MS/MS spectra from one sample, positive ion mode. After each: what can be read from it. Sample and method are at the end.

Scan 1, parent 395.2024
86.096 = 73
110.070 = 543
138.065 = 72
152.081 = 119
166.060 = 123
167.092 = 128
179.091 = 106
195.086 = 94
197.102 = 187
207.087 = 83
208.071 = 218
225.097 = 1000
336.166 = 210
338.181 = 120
Likely formula C17H26N6O5 ([M+H]+, ion C17H27N6O5+). Observed at 532 s.
Annotated peaks: m/z 86.096 C5H12N+; m/z 110.070 C5H8N3+; m/z 138.065 C6H8N3O+; m/z 152.081 C7H10N3O+; m/z 166.060 C7H8N3O2+; m/z 167.092 C7H11N4O+; m/z 179.091 C8H11N4O+; m/z 195.086 C8H11N4O2+; m/z 197.102 C8H13N4O2+; m/z 207.087 C9H11N4O2+; m/z 208.071 C9H10N3O3+; m/z 225.097 C9H13N4O3+

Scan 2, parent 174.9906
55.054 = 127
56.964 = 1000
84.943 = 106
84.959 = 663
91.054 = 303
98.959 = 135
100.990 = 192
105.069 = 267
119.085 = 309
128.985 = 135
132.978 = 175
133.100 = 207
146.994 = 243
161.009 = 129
Mass differences fit CO to 146.994, CH2O2 to 128.985, C2H2O3 to 100.990. No confident formula. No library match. Observed at 549 s.

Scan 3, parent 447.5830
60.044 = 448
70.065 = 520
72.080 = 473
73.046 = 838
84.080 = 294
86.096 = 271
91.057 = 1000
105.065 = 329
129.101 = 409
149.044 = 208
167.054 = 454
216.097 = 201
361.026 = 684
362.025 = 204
By mass alone: 129.101 C6H13N2O+, 105.065 C3H9N2O2+, 86.096 C5H12N+, 84.080 C5H10N+, 72.080 C4H10N+, 70.065 C4H8N+, 60.044 C2H6NO+. No confident formula. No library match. Observed at 539 s.

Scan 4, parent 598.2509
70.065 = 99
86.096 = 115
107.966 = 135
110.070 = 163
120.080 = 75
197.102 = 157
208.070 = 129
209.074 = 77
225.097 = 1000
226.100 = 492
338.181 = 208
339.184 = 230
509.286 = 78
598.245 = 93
By mass alone: 120.080 C8H10N+, 110.070 C5H8N3+, 86.096 C5H12N+, 70.065 C4H8N+. No confident formula. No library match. Observed at 540 s.

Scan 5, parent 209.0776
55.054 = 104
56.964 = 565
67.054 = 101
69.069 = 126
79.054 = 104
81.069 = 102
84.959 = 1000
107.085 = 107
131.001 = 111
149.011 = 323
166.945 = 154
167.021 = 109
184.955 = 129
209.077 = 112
Best ion formula, uncertain: C9H14NaO4+. Possibly formed in the source. Some main peaks are unassigned, so the spectrum may be mixed. Observed at 534 s.

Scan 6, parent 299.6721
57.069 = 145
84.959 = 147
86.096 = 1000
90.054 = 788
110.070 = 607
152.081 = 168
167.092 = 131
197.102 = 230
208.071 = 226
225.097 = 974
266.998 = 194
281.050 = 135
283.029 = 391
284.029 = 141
By mass alone: 90.054 C3H8NO2+, 86.096 C5H12N+, 57.069 C4H9+. No confident formula. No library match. Observed at 531 s.

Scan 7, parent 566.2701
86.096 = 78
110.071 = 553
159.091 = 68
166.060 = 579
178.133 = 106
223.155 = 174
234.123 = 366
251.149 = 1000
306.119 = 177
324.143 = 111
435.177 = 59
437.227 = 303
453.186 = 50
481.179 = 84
Best ion formula, uncertain: C28H36N7O6+. Observed at 545 s.
Annotated peaks: m/z 86.096 C5H12N+; m/z 110.071 C5H8N3+; m/z 159.091 C10H11N2+; m/z 166.060 C7H8N3O2+; m/z 178.133 C10H16N3+; m/z 223.155 C11H19N4O+; m/z 234.123 C12H16N3O2+; m/z 251.149 C12H19N4O2+; m/z 306.119 C15H18N2O5+•; m/z 324.143 C17H18N5O2+; m/z 437.227 C23H29N6O3+; m/z 481.179 C23H25N6O6+

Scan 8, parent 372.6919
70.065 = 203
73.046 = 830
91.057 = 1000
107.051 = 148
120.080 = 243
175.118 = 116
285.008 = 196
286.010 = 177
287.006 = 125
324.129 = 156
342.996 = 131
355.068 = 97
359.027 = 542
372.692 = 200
By mass alone: 120.080 C8H10N+, 70.065 C4H8N+. No confident formula. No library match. Observed at 530 s.

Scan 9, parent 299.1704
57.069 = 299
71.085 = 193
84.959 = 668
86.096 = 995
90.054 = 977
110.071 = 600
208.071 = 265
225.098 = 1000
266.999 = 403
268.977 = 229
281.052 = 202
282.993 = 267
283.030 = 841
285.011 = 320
By mass alone: 110.071 C5H8N3+, 90.054 C3H8NO2+, 86.096 C5H12N+, 71.085 C5H11+, 57.069 C4H9+. Formula candidates: C13H23N4O4+ (score 0.08, explains 57%). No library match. Observed at 529 s.

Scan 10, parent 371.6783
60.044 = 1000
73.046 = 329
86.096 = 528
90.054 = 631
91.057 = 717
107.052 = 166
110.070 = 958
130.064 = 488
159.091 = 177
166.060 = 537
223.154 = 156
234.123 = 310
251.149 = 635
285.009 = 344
By mass alone: 159.091 C10H11N2+, 130.064 C9H8N+, 110.070 C5H8N3+, 90.054 C3H8NO2+, 86.096 C5H12N+, 60.044 C2H6NO+. No confident formula. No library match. Observed at 542 s.

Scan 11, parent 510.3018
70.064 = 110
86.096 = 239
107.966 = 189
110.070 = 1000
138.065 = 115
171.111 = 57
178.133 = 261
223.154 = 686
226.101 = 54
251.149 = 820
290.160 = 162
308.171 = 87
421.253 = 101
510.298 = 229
[M+H]+ of C23H39N7O6; a weak lead is CC(C)CC(NC(=O)CNC(=O)C(CC(C)C)NC(=O)C(N)Cc1cnc[nH]1)C(=O)NC(C)C(=O)O or something close to it. Observed at 532 s.
Annotated peaks: m/z 70.064 C4H8N+; m/z 86.096 C5H12N+; m/z 110.070 C5H8N3+; m/z 138.065 C6H8N3O+; m/z 171.111 C8H15N2O2+; m/z 178.133 C10H16N3+; m/z 223.154 C11H19N4O+; m/z 226.101 C6H16N3O6+; m/z 251.149 C12H19N4O2+; m/z 290.160 C16H22N2O3+•; m/z 421.253 C20H33N6O4+; m/z 510.298 C23H40N7O6+ (precursor)
Chance of each structure for C23H39N7O6 [M+H]+: 0.32 CC(C)CC(NC(=O)CNC(=O)C(CC(C)C)NC(=O)C(N)Cc1cnc[nH]1)C(=O)NC(C)C(=O)O; 0.03 CCC(C)C(NC(=O)C(N)Cc1cnc[nH]1)C(=O)NCC(=O)NC(CC(C)C)C(=O)NC(C)C(=O)O (in silico); 0.65 none of these

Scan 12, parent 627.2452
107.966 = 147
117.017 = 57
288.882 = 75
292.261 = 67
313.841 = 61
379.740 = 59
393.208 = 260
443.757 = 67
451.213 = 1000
Likely formula C24H44O17 ([M+Na]+, ion C24H44NaO17+). This ion alone may not settle the call. Observed at 551 s.
Annotated peaks: m/z 117.017 C4H5O4+; m/z 451.213 C18H36NaO11+

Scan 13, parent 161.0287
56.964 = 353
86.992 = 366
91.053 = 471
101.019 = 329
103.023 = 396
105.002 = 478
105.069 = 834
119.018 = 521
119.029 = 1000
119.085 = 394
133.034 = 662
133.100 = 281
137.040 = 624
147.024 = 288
Mass differences fit CO to 133.034, C2H2O to 119.018. No confident formula. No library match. Observed at 544 s.

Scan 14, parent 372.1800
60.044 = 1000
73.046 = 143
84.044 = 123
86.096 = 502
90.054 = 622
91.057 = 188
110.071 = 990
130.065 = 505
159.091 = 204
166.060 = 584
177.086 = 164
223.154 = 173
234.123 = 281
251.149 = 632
By mass alone: 159.091 C10H11N2+, 130.065 C9H8N+, 110.071 C5H8N3+, 90.054 C3H8NO2+, 86.096 C5H12N+, 84.044 C4H6NO+, 60.044 C2H6NO+. No confident formula. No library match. Observed at 543 s.

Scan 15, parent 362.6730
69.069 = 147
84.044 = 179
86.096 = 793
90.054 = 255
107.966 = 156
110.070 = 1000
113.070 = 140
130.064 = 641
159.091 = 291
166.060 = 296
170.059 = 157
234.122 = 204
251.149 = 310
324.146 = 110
By mass alone: 159.091 C10H11N2+, 130.064 C9H8N+, 113.070 C5H9N2O+, 110.070 C5H8N3+, 90.054 C3H8NO2+, 86.096 C5H12N+, 84.044 C4H6NO+, 69.069 C5H9+. No confident formula. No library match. Observed at 545 s.

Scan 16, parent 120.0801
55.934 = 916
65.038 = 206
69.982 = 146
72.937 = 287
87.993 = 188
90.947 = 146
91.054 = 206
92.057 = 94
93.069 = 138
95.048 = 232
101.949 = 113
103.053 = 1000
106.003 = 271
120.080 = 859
The ion is C8H10N+. Observed at 538 s.

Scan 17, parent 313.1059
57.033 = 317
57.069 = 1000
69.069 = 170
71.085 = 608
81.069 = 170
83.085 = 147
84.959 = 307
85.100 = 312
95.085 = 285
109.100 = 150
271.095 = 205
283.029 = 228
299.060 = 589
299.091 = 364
Mass differences fit C2H2O to 271.095. By mass alone: 109.100 C8H13+, 95.085 C7H11+, 85.100 C6H13+, 83.085 C6H11+, 81.069 C6H9+, 71.085 C5H11+, 69.069 C5H9+, 57.069 C4H9+, 57.033 C3H5O+. No confident formula. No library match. Observed at 550 s.

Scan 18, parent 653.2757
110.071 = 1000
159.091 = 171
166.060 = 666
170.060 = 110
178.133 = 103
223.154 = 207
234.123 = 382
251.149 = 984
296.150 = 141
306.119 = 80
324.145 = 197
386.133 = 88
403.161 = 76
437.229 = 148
By mass alone: 159.091 C10H11N2+, 110.071 C5H8N3+. No confident formula. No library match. Observed at 547 s.

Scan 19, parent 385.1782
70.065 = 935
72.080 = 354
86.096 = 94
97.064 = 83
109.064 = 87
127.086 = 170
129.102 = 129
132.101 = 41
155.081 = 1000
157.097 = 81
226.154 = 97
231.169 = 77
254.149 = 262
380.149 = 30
By mass alone: 157.097 C7H13N2O2+, 155.081 C7H11N2O2+, 129.102 C6H13N2O+, 127.086 C6H11N2O+, 109.064 C7H9O+, 97.064 C6H9O+, 86.096 C5H12N+, 72.080 C4H10N+, 70.065 C4H8N+. Formula candidates: C18H29N2O5S+ (score 0.10, explains 82%). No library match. Observed at 538 s.

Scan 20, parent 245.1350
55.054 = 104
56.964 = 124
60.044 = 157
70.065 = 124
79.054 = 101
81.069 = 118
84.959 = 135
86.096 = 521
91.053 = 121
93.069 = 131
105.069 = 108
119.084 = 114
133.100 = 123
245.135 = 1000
By mass alone: 133.100 C10H13+, 119.084 C9H11+, 105.069 C8H9+, 93.069 C7H9+, 91.053 C7H7+, 86.096 C5H12N+, 81.069 C6H9+, 79.054 C6H7+, 70.065 C4H8N+, 60.044 C2H6NO+, 55.054 C4H7+. No confident formula. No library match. Observed at 531 s.

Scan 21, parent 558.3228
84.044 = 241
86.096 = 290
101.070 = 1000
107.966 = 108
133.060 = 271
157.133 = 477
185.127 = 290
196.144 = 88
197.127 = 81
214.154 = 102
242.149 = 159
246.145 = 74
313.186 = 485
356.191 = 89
By mass alone: 157.133 C8H17N2O+, 101.070 C4H9N2O+, 86.096 C5H12N+, 84.044 C4H6NO+. No confident formula. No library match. Observed at 549 s.

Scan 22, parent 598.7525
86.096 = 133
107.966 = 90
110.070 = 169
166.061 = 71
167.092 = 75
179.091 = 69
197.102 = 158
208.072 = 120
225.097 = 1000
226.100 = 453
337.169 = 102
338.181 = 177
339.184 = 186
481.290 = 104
By mass alone: 110.070 C5H8N3+, 86.096 C5H12N+. No confident formula. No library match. Observed at 540 s.

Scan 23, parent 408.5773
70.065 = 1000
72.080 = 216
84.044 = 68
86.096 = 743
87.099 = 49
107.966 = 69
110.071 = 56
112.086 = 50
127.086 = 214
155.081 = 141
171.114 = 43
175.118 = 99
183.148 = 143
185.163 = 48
By mass alone: 155.081 C7H11N2O2+, 127.086 C6H11N2O+, 110.071 C5H8N3+, 86.096 C5H12N+, 84.044 C4H6NO+, 72.080 C4H10N+, 70.065 C4H8N+. No confident formula. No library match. Observed at 547 s.

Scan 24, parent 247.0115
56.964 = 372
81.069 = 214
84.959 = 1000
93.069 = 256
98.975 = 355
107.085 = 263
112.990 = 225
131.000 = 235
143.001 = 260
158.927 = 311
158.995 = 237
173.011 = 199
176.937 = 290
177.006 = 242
Likely calcium adduct ion: CaC7H11O7+. Observed at 544 s.

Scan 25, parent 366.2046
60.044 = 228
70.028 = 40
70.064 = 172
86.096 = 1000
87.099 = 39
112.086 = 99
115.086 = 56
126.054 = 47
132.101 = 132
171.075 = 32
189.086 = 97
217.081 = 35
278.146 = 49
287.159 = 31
By mass alone: 132.101 C6H14NO2+, 115.086 C5H11N2O+, 112.086 C5H10N3+, 86.096 C5H12N+, 70.064 C4H8N+, 60.044 C2H6NO+. Formula candidates: C15H32N3O5S+ (score 0.36, explains 83%). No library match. Observed at 536 s.

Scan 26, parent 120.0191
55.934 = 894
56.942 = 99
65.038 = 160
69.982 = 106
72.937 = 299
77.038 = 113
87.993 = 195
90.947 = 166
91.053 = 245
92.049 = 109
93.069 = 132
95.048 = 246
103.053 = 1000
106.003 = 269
Mass differences fit CH4O to 87.993. By mass alone: 65.038 C5H5+. No confident formula. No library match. Observed at 551 s.

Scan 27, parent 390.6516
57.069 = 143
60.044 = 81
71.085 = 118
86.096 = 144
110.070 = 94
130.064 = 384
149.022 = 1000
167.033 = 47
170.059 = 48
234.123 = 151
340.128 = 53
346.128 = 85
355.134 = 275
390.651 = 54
By mass alone: 130.064 C9H8N+, 110.070 C5H8N3+, 86.096 C5H12N+, 71.085 C5H11+, 60.044 C2H6NO+, 57.069 C4H9+. No confident formula. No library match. Observed at 545 s.

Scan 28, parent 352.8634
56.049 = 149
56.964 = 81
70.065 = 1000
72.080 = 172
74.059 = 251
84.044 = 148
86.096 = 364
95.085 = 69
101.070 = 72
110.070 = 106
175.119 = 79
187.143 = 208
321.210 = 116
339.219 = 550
By mass alone: 110.070 C5H8N3+, 101.070 C4H9N2O+, 95.085 C7H11+, 86.096 C5H12N+, 84.044 C4H6NO+, 74.059 C3H8NO+, 72.080 C4H10N+, 70.065 C4H8N+, 56.049 C3H6N+. No confident formula. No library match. Observed at 547 s.

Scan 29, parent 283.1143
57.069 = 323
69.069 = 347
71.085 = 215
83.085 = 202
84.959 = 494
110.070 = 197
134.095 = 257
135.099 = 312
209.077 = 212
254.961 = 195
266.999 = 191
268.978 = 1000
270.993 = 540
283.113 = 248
Best ion formula, uncertain: C12H20NaO6+. The call may need more than this one scan. Observed at 550 s.

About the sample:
Sample origin: Homo sapiens
Instrument: Orbitrap Fusion Lumos
Run details: extract: cold ethanol protein precipitation; method: C18 HSS T3, positive mode; material: plasma (NIST RM 8231 suite); group: suite 3 material B
Title: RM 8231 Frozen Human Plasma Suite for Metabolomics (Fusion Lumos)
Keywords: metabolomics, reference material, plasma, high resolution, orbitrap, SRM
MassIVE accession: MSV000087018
